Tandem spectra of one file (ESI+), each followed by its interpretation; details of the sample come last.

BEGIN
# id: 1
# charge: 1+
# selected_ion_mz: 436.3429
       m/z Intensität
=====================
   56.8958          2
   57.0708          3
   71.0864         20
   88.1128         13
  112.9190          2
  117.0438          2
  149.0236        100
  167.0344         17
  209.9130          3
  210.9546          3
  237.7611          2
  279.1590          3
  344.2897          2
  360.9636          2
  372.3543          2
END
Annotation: Ion C26H46NO4+, likely [M+NH4]+ of C26H42O4; structure open. (p = 0.91). RT 13.1 min.
Annotated peaks: 71.0864 C5H11+ | 149.0236 C8H5O3+ | 167.0344 C8H7O4+
Chance of each structure for C26H42O4 [M+NH4]+: Dinonyl phthalate, CCCCCCCCCOC(=O)c1ccccc1C(=O)OCCCCCCCCC, p=0.11 | Octyl decyl phthalate, CCCCCCCCCCOC(=O)c1ccccc1C(=O)OCCCCCCCC, p=0.05 | 1-O-heptyl 2-O-undecyl benzene-1,2-dicarboxylate, CCCCCCCCCCCOC(=O)c1ccccc1C(=O)OCCCCCCC, p=0.04 | bis(2-ethylheptyl) benzene-1,2-dicarboxylate, CCCCCC(CC)COC(=O)c1ccccc1C(=O)OCC(CC)CCCCC, p=0.03 | none of these, p=0.77

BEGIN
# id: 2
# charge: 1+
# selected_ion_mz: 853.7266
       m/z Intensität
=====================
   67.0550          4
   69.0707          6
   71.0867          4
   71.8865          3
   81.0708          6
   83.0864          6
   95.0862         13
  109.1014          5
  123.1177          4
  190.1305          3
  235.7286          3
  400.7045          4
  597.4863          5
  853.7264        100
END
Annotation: Best ion formula, uncertain: C53H98NaO6+. (p = 0.88). RT 13.2 min.
Annotated peaks: 67.0550 C5H7+ | 69.0707 C5H9+ | 71.0867 C5H11+ | 81.0708 C6H9+ | 83.0864 C6H11+ | 95.0862 C7H11+ | 109.1014 C8H13+ | 123.1177 C9H15+ | 597.4863 C37H66NaO4+ | 853.7264 C53H98NaO6+ (precursor)

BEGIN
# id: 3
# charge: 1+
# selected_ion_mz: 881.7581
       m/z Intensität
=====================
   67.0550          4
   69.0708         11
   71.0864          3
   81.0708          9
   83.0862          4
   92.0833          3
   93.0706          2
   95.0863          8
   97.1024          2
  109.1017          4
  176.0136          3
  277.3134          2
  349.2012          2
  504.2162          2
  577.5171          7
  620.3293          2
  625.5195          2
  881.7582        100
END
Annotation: Ion C55H102NaO6+, likely [M+Na]+ of C55H102O6; structure open. This scan alone may not settle the call. (p = 0.86). RT 13.4 min.
Annotated peaks: 67.0550 C5H7+ | 69.0708 C5H9+ | 71.0864 C5H11+ | 81.0708 C6H9+ | 83.0862 C6H11+ | 93.0706 C7H9+ | 95.0863 C7H11+ | 97.1024 C7H13+ | 109.1017 C8H13+ | 577.5171 C35H70NaO4+ | 625.5195 C39H70NaO4+ | 881.7582 C55H102NaO6+ (precursor)

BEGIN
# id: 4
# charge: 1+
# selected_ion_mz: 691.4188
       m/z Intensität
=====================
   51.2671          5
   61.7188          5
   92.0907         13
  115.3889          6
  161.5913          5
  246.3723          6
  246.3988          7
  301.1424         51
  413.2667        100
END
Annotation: Best ion formula, uncertain: C40H60NaO8+. (p = 0.80). RT 13.5 min.
Annotated peaks: 301.1424 C16H22NaO4+ | 413.2667 C24H38NaO4+

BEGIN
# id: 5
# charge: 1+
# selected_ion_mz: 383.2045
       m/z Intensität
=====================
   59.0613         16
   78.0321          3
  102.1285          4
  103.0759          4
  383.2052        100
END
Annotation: Best ion formula, uncertain: C18H32NaO7+. This scan alone may not settle the call. RT 13.5 min.

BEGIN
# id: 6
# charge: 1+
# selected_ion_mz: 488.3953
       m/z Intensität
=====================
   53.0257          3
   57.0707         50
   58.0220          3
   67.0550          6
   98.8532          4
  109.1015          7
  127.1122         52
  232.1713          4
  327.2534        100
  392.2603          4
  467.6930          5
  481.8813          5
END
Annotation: Best ion formula, uncertain: C27H54NO6+. RT 13.7 min.
Annotated peaks: 57.0707 C4H9+ | 67.0550 C5H7+ | 109.1015 C8H13+ | 127.1122 C8H15O+ | 232.1713 C15H22NO+ | 327.2534 C19H35O4+

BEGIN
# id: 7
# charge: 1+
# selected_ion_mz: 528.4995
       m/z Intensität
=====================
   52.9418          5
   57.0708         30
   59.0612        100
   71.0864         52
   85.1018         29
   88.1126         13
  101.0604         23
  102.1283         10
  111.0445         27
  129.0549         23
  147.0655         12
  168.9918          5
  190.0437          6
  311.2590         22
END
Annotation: Ion C32H66NO4+, likely [M+NH4]+ of C32H62O4; structure open. (p = 0.91). RT 13.7 min.
Annotated peaks: 57.0708 C4H9+ | 71.0864 C5H11+ | 85.1018 C6H13+ | 101.0604 C5H9O2+ | 111.0445 C6H7O2+ | 129.0549 C6H9O3+ | 147.0655 C6H11O4+
Chance of each structure for C32H62O4 [M+NH4]+: bis(11-methyldodecyl) hexanedioate, CC(C)CCCCCCCCCCOC(=O)CCCCC(=O)OCCCCCCCCCCC(C)C, p=0.16 | ditridecyl hexanedioate, CCCCCCCCCCCCCOC(=O)CCCCC(=O)OCCCCCCCCCCCCC, p=0.12 | none of these, p=0.72

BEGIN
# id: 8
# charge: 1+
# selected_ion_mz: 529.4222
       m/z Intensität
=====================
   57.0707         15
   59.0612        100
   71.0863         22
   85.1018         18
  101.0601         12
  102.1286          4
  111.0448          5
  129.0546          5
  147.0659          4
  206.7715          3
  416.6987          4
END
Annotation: Best ion formula, uncertain: C29H57N2O6+. This ion alone may not settle the call. (p = 0.89). RT 13.8 min.
Annotated peaks: 57.0707 C4H9+ | 59.0612 C2H7N2+ | 71.0863 C5H11+ | 85.1018 C6H13+ | 101.0601 C5H9O2+ | 111.0448 C6H7O2+ | 129.0546 C6H9O3+

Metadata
Organism: Homo sapiens
Preparation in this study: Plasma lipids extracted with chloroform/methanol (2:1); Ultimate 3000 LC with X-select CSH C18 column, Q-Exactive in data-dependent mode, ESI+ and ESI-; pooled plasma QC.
Material: plasma
Extract: chloroform/methanol (2:1)
Method: positive mode (ESI+)
Dataset: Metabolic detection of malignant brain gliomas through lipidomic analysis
Keywords: Malignant brain gliomas, Lipidomics
